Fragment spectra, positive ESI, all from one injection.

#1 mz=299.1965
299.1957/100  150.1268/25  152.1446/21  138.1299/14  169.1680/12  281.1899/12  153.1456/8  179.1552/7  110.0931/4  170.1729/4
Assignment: Ion formula probably C15H27N2O4+. This scan alone may not settle the call. Retention 0.6 min.

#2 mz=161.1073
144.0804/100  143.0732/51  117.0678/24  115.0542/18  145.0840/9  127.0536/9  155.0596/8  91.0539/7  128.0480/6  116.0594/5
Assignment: Mass differences fit NH3 to 144.0804. Likely Tryptamine, NCCc1c[nH]c2ccccc12 (C10H12N2, [M+H]+). Class: Indoles and derivatives. Retention 1.8 min.
Chance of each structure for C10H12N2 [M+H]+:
- Tryptamine, NCCc1c[nH]c2ccccc12: 83%
- other: 17%

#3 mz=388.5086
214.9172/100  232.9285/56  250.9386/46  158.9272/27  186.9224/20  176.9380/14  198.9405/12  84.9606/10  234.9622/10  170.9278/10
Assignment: Reads as inorganic or metal-containing ion. Retention 0.2 min.

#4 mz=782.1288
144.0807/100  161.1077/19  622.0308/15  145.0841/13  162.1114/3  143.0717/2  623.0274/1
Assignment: Small ions: 161.1077 C10H13N2+, 144.0807 C10H10N+. Retention 1.9 min.

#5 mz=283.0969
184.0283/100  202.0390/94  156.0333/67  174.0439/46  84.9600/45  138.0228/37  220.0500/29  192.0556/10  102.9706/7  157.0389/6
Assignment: Reads as calcium adduct ion (CaC11H19N2O4+). Retention 0.7 min.

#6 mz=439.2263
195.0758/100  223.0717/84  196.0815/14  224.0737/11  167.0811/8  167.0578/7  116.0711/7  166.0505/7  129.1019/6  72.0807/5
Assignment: Small ions: 116.0711 C5H10NO2+, 72.0807 C4H10N+. Retention 2.6 min.

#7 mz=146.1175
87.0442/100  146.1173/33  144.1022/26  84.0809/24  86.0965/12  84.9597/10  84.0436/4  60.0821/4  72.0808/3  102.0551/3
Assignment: Mass differences fit C3H9N to 87.0442, C2H4O2 to 86.0965. [M]+ of C7H16NO2; best candidate, uncertain: Acetylcholine, CC(=O)OCC[N+](C)(C)C. Retention 0.3 min.
Chance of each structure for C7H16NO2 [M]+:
- Acetylcholine, CC(=O)OCC[N+](C)(C)C: 56%
- Deoxycarnitine, C[N+](C)(C)CCCC(=O)O: 9%
- other: 35%

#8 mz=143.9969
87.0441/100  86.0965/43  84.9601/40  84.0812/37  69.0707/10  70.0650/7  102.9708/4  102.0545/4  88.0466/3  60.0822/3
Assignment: Not annotated. Retention 0.2 min.

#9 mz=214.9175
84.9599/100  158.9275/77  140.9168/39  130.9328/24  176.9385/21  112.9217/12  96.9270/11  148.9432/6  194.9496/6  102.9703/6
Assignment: Reads as inorganic or metal-containing ion. Retention 0.2 min.

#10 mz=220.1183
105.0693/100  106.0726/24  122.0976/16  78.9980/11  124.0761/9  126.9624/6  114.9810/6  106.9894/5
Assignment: Ion formula probably C9H18NO5+. This scan alone may not settle the call. Retention 0.9 min.

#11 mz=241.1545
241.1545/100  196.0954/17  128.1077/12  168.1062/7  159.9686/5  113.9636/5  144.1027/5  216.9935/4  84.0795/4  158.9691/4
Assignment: Mass differences fit C2H7N to 196.0954. The ion is C12H21N2O3+. This scan alone may not settle the call. Retention 0.5 min.

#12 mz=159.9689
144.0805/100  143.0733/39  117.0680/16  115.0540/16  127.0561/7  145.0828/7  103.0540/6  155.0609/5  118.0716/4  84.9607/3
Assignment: No annotation. Retention 1.8 min.

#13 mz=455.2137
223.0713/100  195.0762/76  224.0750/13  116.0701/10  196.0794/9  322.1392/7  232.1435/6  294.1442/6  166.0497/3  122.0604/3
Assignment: Ion formula probably C20H31N4O8+. Another ion of the same compound would help confirm this. Retention 2.4 min.

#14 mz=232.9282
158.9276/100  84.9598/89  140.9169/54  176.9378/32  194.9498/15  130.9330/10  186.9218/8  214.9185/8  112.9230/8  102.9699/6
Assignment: Reads as inorganic or metal-containing ion. Retention 0.2 min.

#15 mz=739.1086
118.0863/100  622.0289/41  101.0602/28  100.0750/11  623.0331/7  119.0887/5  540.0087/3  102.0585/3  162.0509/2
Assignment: Small ions: 118.0863 C5H12NO2+, 101.0602 C5H9O2+. Retention 0.3 min.

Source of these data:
Source: Acinonyx jubatus
Mass spectrometer: maXis
Study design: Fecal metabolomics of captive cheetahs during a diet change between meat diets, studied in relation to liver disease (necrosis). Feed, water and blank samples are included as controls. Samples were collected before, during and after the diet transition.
Method: C18 positive ESI maXis
Time: DAY 8
Treatment: diet change to new meat diet
Material: feces
Health: healthy
Data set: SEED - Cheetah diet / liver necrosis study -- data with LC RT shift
